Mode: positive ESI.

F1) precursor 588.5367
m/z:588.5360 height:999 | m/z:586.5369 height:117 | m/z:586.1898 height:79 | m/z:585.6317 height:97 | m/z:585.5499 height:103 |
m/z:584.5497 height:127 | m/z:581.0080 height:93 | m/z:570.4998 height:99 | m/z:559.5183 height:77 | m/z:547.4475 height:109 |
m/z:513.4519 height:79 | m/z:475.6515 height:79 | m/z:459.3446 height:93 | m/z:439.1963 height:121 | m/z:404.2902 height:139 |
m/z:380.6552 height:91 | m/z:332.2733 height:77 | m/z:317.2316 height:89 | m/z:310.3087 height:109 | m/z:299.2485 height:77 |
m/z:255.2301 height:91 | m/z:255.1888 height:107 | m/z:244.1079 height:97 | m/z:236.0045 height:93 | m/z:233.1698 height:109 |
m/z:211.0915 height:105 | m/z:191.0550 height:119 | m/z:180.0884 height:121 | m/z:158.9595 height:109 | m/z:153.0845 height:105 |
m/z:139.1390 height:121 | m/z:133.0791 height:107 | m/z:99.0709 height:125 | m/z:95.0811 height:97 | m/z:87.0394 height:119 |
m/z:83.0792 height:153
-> Tentative composition C36H71NNaO3+. Another ion of the same compound would help confirm this. RT 11.3 min.

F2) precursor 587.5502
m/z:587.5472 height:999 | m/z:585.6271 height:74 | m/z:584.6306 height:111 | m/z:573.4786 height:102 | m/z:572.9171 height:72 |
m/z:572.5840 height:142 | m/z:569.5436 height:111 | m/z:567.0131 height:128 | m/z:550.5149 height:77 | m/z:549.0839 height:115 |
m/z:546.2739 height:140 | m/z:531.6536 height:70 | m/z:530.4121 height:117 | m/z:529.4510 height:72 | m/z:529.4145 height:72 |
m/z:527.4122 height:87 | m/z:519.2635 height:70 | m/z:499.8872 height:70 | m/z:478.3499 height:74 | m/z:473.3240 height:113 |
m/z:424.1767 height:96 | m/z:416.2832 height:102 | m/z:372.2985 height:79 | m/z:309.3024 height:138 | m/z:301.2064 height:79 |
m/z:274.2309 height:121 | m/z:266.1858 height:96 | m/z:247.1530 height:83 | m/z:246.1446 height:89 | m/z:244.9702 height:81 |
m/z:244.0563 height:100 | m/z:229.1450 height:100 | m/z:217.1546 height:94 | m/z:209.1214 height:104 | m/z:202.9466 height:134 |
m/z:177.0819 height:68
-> Composition C36H72N2NaO2+; not identified further. Another ion of the same compound would help confirm this. RT 11.6 min.

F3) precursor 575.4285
m/z:575.4272 height:999 annotation:C33H60NaO6+ precursor | m/z:573.3925 height:24 | m/z:572.5698 height:20 | m/z:564.9317 height:18 | m/z:558.7636 height:29 |
m/z:532.7905 height:24 | m/z:531.4561 height:21 | m/z:528.4037 height:24 | m/z:505.3419 height:22 | m/z:465.3109 height:29 |
m/z:464.3649 height:19 | m/z:464.3054 height:57 | m/z:463.3030 height:271 annotation:C25H44NaO6+ (loss of C8H16) | m/z:450.0165 height:26 | m/z:440.9244 height:18 |
m/z:398.3261 height:23 | m/z:352.1881 height:27 | m/z:351.1748 height:72 annotation:C17H28NaO6+ | m/z:348.3174 height:24 | m/z:337.2758 height:29 |
m/z:335.1725 height:20 | m/z:333.1656 height:28 annotation:C17H26NaO5+ | m/z:295.2738 height:25 | m/z:283.8574 height:21 | m/z:282.2753 height:19 |
m/z:230.1963 height:19 | m/z:207.9127 height:25 | m/z:200.0568 height:23 | m/z:196.1202 height:26 | m/z:183.0545 height:28 |
m/z:182.0480 height:38 | m/z:181.0477 height:45 | m/z:139.0645 height:19 | m/z:124.0731 height:24 | m/z:109.1000 height:26 annotation:C8H13+ |
m/z:81.0660 height:25
-> Tentative composition C33H60NaO6+. RT 11.7 min.

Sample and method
Study organism: Homo sapiens
MS platform: maXis
Preparation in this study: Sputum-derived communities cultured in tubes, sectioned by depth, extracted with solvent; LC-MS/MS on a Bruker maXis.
Treatment: untreated
Material: sputum culture section
Title: 3D WinCF Tubes
